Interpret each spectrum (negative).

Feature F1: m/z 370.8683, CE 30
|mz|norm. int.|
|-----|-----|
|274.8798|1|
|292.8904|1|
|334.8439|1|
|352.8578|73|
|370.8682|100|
Reads as inorganic or metal-containing ion. Elutes at 16.5 min.

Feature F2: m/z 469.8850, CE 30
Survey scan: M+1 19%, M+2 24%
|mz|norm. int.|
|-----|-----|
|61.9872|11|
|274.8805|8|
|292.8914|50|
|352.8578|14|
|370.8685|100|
Reads as inorganic or metal-containing ion. Elutes at 16.5 min.

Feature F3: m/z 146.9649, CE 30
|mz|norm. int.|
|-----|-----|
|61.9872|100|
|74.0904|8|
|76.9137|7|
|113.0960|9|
Reads as inorganic or metal-containing ion. Elutes at 16.5 min.

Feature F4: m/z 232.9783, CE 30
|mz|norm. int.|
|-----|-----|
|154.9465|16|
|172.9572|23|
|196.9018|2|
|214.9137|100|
Reads as inorganic or metal-containing ion. The spectrum may be mixed. Elutes at 16.5 min.

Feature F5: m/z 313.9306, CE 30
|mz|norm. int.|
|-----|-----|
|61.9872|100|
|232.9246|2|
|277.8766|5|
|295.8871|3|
Reads as inorganic or metal-containing ion. Elutes at 16.5 min.

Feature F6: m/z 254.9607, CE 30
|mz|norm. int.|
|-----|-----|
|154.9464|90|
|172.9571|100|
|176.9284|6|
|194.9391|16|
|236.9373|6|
Reads as inorganic or metal-containing ion. The spectrum may be mixed. Elutes at 16.5 min.

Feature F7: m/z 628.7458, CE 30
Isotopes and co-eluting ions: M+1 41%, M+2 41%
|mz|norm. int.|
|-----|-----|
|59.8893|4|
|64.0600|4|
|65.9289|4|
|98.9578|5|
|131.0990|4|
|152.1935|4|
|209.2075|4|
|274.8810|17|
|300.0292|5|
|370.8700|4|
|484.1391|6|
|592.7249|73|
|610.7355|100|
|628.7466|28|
Reads as inorganic or metal-containing ion. Elutes at 16.6 min.

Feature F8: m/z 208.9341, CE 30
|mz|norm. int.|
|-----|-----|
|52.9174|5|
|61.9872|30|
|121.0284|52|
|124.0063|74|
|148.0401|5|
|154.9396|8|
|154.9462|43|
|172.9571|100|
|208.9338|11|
Reads as metal adduct ion. Elutes at 16.5 min.

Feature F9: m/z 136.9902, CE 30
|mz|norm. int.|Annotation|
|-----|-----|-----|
|76.9690|11|CHO2S- (C2H4O2 lost)|
|94.9795|100|CH3O3S- (C2H2O lost)|
|128.8930|4||
Best ion formula, uncertain: C3H5O4S-. Elutes at 16.5 min.

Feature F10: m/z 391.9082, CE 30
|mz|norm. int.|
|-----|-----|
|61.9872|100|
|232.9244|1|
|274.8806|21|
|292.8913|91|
Reads as inorganic or metal-containing ion. Elutes at 16.5 min.

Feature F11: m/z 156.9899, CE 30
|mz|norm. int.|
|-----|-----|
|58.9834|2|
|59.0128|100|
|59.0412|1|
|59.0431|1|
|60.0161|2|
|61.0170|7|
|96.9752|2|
Precursor loses H3PO4 to 59.0128. No confident formula. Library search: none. The spectrum may be mixed. Elutes at 16.5 min.

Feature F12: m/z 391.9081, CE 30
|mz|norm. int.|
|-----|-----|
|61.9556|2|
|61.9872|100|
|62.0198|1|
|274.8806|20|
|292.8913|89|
Reads as inorganic or metal-containing ion. Elutes at 16.5 min.

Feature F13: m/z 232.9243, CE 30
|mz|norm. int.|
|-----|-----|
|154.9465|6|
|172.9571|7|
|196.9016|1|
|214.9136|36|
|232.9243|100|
Reads as inorganic or metal-containing ion. Elutes at 16.6 min.

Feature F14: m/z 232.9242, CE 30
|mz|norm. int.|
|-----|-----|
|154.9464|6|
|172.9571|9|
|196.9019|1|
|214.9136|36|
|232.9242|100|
Reads as inorganic or metal-containing ion. Elutes at 16.5 min.

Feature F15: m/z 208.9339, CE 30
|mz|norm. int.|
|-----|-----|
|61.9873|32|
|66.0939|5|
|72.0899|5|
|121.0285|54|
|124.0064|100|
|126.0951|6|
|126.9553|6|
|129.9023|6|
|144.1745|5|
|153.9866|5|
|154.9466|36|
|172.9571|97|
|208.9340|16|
Reads as metal adduct ion. Elutes at 16.5 min.

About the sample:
Sample origin: Mus musculus
MS platform: Thermo Q Exactive HF-X Orbitrap
Method: HILIC negative mode
Material: Liver
Treatment: fasting 18 h
Extract: acetonitrile/methanol/water 4/4/2
Genotype: hepatic Pptc7 knockout
Dataset: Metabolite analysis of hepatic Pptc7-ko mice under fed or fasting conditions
